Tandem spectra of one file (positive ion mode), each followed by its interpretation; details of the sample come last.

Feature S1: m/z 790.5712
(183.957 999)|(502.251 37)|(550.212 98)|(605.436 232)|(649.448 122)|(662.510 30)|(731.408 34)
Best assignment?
Tentative composition C46H81NO7P+. This scan alone may not settle the call. tR 1132 s.

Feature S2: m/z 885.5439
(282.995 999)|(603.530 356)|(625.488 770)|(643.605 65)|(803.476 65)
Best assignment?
Tentative composition C45H83NaO13P+. This scan alone may not settle the call. tR 1030 s.

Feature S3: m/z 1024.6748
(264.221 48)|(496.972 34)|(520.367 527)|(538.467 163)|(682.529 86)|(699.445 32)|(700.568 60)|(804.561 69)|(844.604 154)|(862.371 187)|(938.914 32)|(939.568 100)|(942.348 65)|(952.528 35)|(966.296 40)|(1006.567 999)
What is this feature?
Composition C52H98NO18+; not identified further. This scan alone may not settle the call. Some main peaks are unassigned, so the spectrum may be mixed. tR 1048 s.

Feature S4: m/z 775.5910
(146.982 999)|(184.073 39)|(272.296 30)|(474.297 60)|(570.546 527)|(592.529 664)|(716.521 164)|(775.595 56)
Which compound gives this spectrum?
Tentative composition C42H84N2O8P+. Another ion of the same compound would help confirm this. tR 1145 s.
Peaks: 775.595 precursor | 716.521 C39H75NO8P+ loss of C3H9N | 592.529 C37H70NO4+ | 570.546 C35H72NO4+ | 474.297 C24H45NO6P+

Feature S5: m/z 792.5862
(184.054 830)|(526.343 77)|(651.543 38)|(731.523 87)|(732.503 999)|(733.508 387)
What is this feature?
Tentative composition C46H83NO7P+. This scan alone may not settle the call. tR 1176 s.

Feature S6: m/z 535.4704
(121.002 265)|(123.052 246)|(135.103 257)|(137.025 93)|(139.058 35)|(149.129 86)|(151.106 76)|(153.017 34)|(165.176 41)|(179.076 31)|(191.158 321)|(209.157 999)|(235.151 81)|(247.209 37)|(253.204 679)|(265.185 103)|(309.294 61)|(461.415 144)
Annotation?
Composition C34H63O4+; not identified further. This scan alone may not settle the call. Some main peaks are unassigned, so the spectrum may be mixed. tR 1062 s.

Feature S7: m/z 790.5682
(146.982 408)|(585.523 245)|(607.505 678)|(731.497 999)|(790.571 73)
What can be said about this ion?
C44H82NNaO7P+; most likely C44H82NO7P as [M+Na]+. No structure assigned. Likely class: Glycerophospholipids. tR 1181 s.
Peaks: 790.571 precursor | 731.497 C41H73NaO7P+ loss of C3H9N | 146.982 C2H5NaO4P+

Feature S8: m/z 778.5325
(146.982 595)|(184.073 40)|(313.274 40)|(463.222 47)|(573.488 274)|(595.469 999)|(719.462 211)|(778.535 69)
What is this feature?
Tentative composition C42H78NNaO8P+. Likely class: Glycerophospholipids. tR 1057 s.
Peaks: 778.535 precursor | 719.462 C39H69NaO8P+ loss of C3H9N | 573.488 C37H65O4+ | 463.222 C23H37NaO6P+ | 146.982 C2H5NaO4P+

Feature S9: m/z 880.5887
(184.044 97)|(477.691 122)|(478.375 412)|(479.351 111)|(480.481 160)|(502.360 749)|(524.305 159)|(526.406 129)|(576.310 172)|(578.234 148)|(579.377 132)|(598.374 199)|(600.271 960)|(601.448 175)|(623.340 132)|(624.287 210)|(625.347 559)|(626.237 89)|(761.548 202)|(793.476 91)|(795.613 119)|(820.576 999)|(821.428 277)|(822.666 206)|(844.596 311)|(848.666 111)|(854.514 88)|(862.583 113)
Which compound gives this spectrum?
Tentative composition C45H87NO13P+. This scan alone may not settle the call. tR 1028 s.

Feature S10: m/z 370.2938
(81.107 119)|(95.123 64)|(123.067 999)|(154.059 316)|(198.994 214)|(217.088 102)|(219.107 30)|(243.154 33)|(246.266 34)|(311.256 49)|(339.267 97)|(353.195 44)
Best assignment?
Tentative composition C21H40NO4+. This scan alone may not settle the call. tR 1049 s.
Peaks: 311.256 C19H35O3+ loss of C2H5NO | 123.067 C7H9NO+•

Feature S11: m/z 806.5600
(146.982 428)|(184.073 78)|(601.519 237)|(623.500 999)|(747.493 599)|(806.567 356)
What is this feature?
Probably PC 36:3, C44H82NO8P, as [M+Na]+. tR 1153 s.
Peaks: 806.567 precursor | 747.493 C41H73NaO8P+ loss of C3H9N | 146.982 C2H5NaO4P+

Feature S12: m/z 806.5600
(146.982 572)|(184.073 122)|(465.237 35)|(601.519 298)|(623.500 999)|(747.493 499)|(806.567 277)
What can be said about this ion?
Tentative composition C44H82NNaO8P+. Likely class: Glycerophospholipids. This scan alone may not settle the call. tR 1131 s.
Peaks: 806.567 precursor | 747.493 C41H73NaO8P+ loss of C3H9N | 146.982 C2H5NaO4P+

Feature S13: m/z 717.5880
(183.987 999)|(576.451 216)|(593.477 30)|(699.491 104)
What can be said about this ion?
Tentative composition C40H82N2O6P+. This scan alone may not settle the call. tR 1140 s.

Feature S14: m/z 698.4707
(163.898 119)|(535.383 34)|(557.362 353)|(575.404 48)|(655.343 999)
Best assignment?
Composition C36H70NNaO8P+; not identified further. This scan alone may not settle the call. Some main peaks are unassigned, so the spectrum may be mixed. tR 1062 s.

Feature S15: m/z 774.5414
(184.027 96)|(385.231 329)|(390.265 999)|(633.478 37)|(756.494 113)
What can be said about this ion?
Composition C45H77NO7P+; not identified further. Likely class: Glycerophospholipids. This scan alone may not settle the call. tR 1171 s.

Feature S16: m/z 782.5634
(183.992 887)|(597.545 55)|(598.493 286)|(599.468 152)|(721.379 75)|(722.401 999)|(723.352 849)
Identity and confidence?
Tentative composition C44H81NO8P+. This scan alone may not settle the call. Some main peaks are unassigned, so the spectrum may be mixed. tR 1119 s.

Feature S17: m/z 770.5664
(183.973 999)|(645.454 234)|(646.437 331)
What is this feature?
Tentative composition C43H81NO8P+. This scan alone may not settle the call. Some main peaks are unassigned, so the spectrum may be mixed. tR 1072 s.

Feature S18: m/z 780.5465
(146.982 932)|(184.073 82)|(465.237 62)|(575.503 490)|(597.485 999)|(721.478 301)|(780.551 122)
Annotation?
C42H80NNaO8P+; most likely C42H80NO8P as [M+Na]+. No structure assigned. Likely class: Glycerophospholipids. tR 1125 s.
Peaks: 780.551 precursor | 721.478 C39H71NaO8P+ loss of C3H9N | 465.237 C23H39NaO6P+ | 146.982 C2H5NaO4P+

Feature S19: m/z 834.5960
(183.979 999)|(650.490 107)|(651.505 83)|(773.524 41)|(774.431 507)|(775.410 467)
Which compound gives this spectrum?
Tentative composition C48H85NO8P+. This scan alone may not settle the call. tR 1164 s.
Peaks: 650.490 C38H69NO5P+

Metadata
Organism: Homo sapiens
Instrument: LTQ Velos ETD
Sample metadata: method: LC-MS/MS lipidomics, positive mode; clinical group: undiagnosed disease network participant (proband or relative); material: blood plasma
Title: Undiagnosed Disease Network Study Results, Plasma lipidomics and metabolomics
